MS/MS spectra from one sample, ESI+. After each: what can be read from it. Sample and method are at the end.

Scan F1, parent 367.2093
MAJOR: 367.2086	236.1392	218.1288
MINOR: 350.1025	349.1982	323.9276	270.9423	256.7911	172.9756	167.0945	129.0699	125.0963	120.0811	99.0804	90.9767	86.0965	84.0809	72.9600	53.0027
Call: Losses from the precursor: H2O to 349.1982. Fragments with one fitting formula: 129.0699 C10H9+, 125.0963 C8H13O+, 120.0811 C8H10N+, 99.0804 C6H11O+, 86.0965 C5H12N+, 84.0809 C5H10N+. No formula scored well. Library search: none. tR 166 s.

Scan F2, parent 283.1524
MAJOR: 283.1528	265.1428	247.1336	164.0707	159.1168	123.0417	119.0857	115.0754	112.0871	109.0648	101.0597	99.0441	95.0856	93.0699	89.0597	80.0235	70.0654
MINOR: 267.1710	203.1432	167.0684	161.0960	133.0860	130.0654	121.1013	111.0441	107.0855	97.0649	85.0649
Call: Losses from the precursor: H2O to 265.1428. Fragments with one fitting formula: 159.1168 C12H15+, 133.0860 C6H13O3+, 130.0654 C9H8N+, 121.1013 C9H13+, 119.0857 C9H11+, 115.0754 C6H11O2+, 112.0871 C5H10N3+, 111.0441 C6H7O2+, 109.0648 C7H9O+, 107.0855 C8H11+, 101.0597 C5H9O2+, 99.0441 C5H7O2+, 97.0649 C6H9O+, 95.0856 C7H11+, 93.0699 C7H9+, 89.0597 C4H9O2+, 85.0649 C5H9O+, 70.0654 C4H8N+. No formula scored well. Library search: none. tR 168 s.

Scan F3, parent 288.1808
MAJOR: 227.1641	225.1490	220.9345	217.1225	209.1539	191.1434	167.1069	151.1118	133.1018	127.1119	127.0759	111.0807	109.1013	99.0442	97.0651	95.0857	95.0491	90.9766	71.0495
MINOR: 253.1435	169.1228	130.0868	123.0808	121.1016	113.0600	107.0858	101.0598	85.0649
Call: Ion C14H26NO5+, likely [M+NH4]+ of C14H22O5; structure open. (p = 0.76). tR 168 s.
Peak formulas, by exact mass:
  253.1435: C14H21O4+ (H2O + NH3 lost)
  227.1641: C13H23O3+ (CH3NO2 lost)
  225.1490: C13H21O3+ (CH5NO2 lost)
  217.1225: C14H17O2+ (H9NO3 lost)
  209.1539: C13H21O2+ (CH5NO3 lost)
  191.1434: C13H19O+ (CH7NO4 lost)
  169.1228: C10H17O2+ (C4H9NO3 lost)
  167.1069: C10H15O2+ (C4H11NO3 lost)
  151.1118: C10H15O+ (C4H11NO4 lost)
  133.1018: C10H13+ (C4H13NO5 lost)
  127.1119: C8H15O+ (C6H11NO4 lost)
  127.0759: C7H11O2+ (C7H15NO3 lost)
  123.0808: C8H11O+ (C6H15NO4 lost)
  121.1016: C9H13+ (C5H13NO5 lost)
  113.0600: C6H9O2+ (C8H17NO3 lost)
  111.0807: C7H11O+ (C7H15NO4 lost)
  109.1013: C8H13+ (C6H13NO5 lost)
  107.0858: C8H11+ (C6H15NO5 lost)
  101.0598: C5H9O2+ (C9H17NO3 lost)
  99.0442: C5H7O2+ (C9H19NO3 lost)
  97.0651: C6H9O+ (C8H17NO4 lost)
  95.0857: C7H11+ (C7H15NO5 lost)
  95.0491: C6H7O+ (C8H19NO4 lost)
  85.0649: C5H9O+
  71.0495: C4H7O+

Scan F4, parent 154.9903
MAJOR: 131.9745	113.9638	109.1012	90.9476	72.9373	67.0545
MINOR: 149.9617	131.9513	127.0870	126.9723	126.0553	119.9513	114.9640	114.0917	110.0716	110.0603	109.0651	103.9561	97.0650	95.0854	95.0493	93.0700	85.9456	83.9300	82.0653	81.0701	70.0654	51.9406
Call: Likely iron adduct ion: FeC4H7N2O+. (p = 0.96). tR 169 s.

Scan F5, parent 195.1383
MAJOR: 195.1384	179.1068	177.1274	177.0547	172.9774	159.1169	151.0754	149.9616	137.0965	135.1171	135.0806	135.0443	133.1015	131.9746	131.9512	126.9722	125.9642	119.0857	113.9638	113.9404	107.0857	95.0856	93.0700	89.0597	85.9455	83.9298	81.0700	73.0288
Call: Ion C12H19O2+, likely [M+H]+ of C12H18O2; structure open. (p = 0.84). tR 169 s.
Peak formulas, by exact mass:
  195.1384: C12H19O2+ (precursor)
  179.1068: C11H15O2+ (CH4 lost)
  177.1274: C12H17O+ (H2O lost)
  159.1169: C12H15+ (2 H2O lost)
  151.0754: C9H11O2+ (C3H8 lost)
  137.0965: C9H13O+ (C3H6O lost)
  135.1171: C10H15+ (C2H4O2 lost)
  135.0806: C9H11O+ (C3H8O lost)
  133.1015: C10H13+ (C2H6O2 lost)
  119.0857: C9H11+ (C3H8O2 lost)
  107.0857: C8H11+ (C4H8O2 lost)
  95.0856: C7H11+ (C5H8O2 lost)
  93.0700: C7H9+ (C5H10O2 lost)
  81.0700: C6H9+ (C6H10O2 lost)
  73.0288: C3H5O2+ (C9H14 lost)
Ranked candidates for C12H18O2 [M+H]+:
  C=C(C)C1CC=C(C)C(OC(C)=O)C1: 0.16
  not listed: 0.84

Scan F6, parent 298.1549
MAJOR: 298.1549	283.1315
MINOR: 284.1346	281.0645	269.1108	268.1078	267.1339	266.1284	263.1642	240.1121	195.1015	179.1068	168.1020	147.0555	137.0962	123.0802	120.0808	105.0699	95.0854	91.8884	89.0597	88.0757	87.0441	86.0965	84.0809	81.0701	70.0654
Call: Ion C17H20N3O2+, likely [M+H]+ of C17H19N3O2; structure open. (p = 0.82). tR 170 s.
Peak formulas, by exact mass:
  298.1549: C17H20N3O2+ (precursor)
  283.1315: C16H17N3O2+•
  268.1078: C15H14N3O2+ (C2H6 lost)
  266.1284: C16H16N3O+ (CH4O lost)
  179.1068: C11H15O2+ (C6H5N3 lost)
  168.1020: C9H14NO2+ (C8H6N2 lost)
  147.0555: C8H7N2O+ (C9H13NO lost)
  137.0962: C9H13O+ (C8H7N3O lost)
  123.0802: C8H11O+ (C9H9N3O lost)
  120.0808: C8H10N+ (C9H10N2O2 lost)
  105.0699: C8H9+ (C9H11N3O2 lost)
  95.0854: C7H11+
  88.0757: C4H10NO+
  87.0441: C4H7O2+
  86.0965: C5H12N+
  84.0809: C5H10N+
  81.0701: C6H9+
  70.0654: C4H8N+
Ranked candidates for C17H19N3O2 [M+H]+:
  COc1ccc2nc(Cc3ncc(C)c(OC)c3C)[nH]c2c1: 0.18
  C=C1C(C)=C(OC)C(C)=CN1c1nc2ccc(OC)cc2[nH]1: 0.03
  not listed: 0.79

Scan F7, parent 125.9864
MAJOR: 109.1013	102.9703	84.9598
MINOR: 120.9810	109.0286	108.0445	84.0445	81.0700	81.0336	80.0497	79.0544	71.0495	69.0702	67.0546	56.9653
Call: Likely calcium adduct ion: CaC3H4NO2+. (p = 0.79). tR 172 s.

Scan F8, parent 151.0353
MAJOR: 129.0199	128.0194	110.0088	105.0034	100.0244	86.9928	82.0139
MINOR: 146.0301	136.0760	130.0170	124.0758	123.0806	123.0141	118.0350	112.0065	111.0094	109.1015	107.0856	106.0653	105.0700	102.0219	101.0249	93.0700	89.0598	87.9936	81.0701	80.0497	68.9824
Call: Likely magnesium adduct ion: MgC5H7N2O2+. (p = 0.79). tR 173 s.
